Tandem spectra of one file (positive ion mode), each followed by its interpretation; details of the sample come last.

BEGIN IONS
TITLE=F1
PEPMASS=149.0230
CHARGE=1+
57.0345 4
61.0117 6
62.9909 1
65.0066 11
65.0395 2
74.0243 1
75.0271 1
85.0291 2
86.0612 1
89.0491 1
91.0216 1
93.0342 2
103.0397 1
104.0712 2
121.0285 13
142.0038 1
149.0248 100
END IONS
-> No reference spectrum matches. No formula scored well. Small ions: 93.0342 C6H5O+, 85.0291 C4H5O2+, 65.0395 C5H5+, 57.0345 C3H5O+. Retention 693 s.

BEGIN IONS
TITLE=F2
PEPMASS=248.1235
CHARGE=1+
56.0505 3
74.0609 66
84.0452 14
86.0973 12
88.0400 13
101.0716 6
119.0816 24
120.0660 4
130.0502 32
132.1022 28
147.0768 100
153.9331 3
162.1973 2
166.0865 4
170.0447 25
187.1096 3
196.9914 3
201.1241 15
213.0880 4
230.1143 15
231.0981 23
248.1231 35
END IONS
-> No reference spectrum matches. No formula scored well. Small ions: 147.0768 C5H11N2O3+, 130.0502 C5H8NO3+, 119.0816 C4H11N2O2+, 101.0716 C4H9N2O+, 88.0400 C3H6NO2+, 86.0973 C5H12N+, 84.0452 C4H6NO+, 74.0609 C3H8NO+. Retention 694 s.

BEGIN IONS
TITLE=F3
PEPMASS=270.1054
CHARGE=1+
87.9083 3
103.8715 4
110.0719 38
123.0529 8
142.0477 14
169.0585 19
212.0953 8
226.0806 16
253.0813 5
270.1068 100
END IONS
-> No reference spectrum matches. No formula scored well. Retention 697 s.

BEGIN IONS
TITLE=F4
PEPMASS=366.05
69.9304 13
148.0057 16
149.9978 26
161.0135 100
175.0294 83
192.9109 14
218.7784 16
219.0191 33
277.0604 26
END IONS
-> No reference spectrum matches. No formula scored well. Retention 725 s.

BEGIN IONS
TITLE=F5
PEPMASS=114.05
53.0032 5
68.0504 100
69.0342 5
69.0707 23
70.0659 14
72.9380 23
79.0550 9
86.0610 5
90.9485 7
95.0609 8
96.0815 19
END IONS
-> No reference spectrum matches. No formula scored well. Small ions: 69.0707 C5H9+. Retention 737 s.

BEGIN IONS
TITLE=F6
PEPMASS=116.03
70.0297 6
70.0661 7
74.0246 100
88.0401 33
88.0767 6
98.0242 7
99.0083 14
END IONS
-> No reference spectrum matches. No formula scored well. Retention 756 s.

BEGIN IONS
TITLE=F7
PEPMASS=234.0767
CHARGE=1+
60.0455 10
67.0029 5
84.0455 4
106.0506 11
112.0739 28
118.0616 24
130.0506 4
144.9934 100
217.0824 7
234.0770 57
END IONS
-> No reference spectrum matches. No formula scored well. Small ions: 60.0455 C2H6NO+. Retention 766 s.

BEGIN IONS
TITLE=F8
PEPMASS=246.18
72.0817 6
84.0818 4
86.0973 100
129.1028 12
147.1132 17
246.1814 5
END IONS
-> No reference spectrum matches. No formula scored well. Small ions: 147.1132 C6H15N2O2+. Retention 768 s.

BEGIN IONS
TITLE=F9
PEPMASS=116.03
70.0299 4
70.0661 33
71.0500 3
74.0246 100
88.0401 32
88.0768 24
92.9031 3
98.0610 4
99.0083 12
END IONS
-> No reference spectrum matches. No formula scored well. Retention 777 s.

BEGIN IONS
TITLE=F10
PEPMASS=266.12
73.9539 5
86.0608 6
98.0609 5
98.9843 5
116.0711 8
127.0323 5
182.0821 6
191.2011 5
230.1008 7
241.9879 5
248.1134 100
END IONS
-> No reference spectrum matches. No formula scored well. Small ions: 116.0711 C5H10NO2+, 86.0608 C4H8NO+. Retention 801 s.

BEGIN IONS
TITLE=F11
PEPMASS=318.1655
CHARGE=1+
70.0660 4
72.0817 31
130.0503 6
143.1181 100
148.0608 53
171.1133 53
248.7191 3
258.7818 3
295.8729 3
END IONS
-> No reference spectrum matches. No formula scored well. Small ions: 130.0503 C5H8NO3+, 72.0817 C4H10N+. Retention 804 s.

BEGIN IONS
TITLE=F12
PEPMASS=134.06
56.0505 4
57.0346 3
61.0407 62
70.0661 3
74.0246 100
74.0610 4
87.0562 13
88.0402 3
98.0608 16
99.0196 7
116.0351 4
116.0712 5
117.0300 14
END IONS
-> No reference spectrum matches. No formula scored well. Small ions: 98.0608 C5H8NO+. Retention 810 s.

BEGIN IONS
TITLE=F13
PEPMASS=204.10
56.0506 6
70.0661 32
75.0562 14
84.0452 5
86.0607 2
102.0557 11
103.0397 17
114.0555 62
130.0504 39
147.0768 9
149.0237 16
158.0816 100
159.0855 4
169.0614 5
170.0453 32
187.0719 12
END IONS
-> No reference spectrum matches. No formula scored well. Small ions: 147.0768 C5H11N2O3+, 130.0504 C5H8NO3+, 114.0555 C5H8NO2+, 103.0397 C4H7O3+, 102.0557 C4H8NO2+, 75.0562 C2H7N2O+, 70.0661 C4H8N+, 56.0506 C3H6N+. Often a marker: 70.0661 (proline immonium); isomers are possible. Retention 816 s.

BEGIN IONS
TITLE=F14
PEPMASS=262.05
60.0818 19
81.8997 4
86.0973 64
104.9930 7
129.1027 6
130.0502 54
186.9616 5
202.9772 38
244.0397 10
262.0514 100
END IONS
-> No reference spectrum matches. No formula scored well. Small ions: 130.0502 C5H8NO3+, 86.0973 C5H12N+, 60.0818 C3H10N+. Often a marker: 86.0973 (leucine or isoleucine immonium); isomers are possible. Retention 838 s.

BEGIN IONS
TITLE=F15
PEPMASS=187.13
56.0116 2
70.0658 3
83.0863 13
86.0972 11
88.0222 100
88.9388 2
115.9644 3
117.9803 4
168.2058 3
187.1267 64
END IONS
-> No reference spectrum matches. No formula scored well. Retention 852 s.

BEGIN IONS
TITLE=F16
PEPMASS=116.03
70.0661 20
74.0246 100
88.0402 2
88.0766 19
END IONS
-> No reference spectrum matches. No formula scored well. Retention 858 s.

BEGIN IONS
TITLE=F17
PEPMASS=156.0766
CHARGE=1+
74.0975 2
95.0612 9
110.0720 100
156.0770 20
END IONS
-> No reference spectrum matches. No formula scored well. Small ions: 95.0612 C5H7N2+. Retention 882 s.

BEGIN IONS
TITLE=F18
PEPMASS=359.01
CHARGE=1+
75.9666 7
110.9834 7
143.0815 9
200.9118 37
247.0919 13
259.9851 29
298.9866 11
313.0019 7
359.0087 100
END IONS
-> Reads as inorganic or metal-containing ion. Retention 907 s.

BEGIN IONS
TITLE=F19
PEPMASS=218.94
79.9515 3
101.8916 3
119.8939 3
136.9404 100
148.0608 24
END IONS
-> Reads as inorganic or metal-containing ion. Retention 909 s.

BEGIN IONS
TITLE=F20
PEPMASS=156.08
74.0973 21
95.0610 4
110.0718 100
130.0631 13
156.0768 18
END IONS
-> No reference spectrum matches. No formula scored well. Small ions: 74.0973 C4H12N+. Retention 942 s.

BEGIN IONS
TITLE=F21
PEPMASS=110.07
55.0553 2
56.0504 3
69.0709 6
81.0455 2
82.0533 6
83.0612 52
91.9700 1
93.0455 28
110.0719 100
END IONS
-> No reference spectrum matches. No formula scored well. Small ions: 56.0504 C3H6N+. Retention 972 s.

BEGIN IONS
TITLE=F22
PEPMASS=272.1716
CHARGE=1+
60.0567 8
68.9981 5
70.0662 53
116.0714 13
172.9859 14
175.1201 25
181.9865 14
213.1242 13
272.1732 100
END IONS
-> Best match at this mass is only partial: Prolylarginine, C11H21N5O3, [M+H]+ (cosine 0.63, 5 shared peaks). No formula scored well. Small ions: 70.0662 C4H8N+. Often a marker: 70.0662 (proline immonium); isomers are possible. Retention 975 s.

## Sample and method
MS platform: Q Exactive
Preparation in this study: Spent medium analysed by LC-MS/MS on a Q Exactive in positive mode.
Method: Q Exactive, positive mode, LC-MS/MS
Material: spent medium
Run type: medium control
Treatment: no bacteria (control)
Data set: Avena isolates exudates uptake
MassIVE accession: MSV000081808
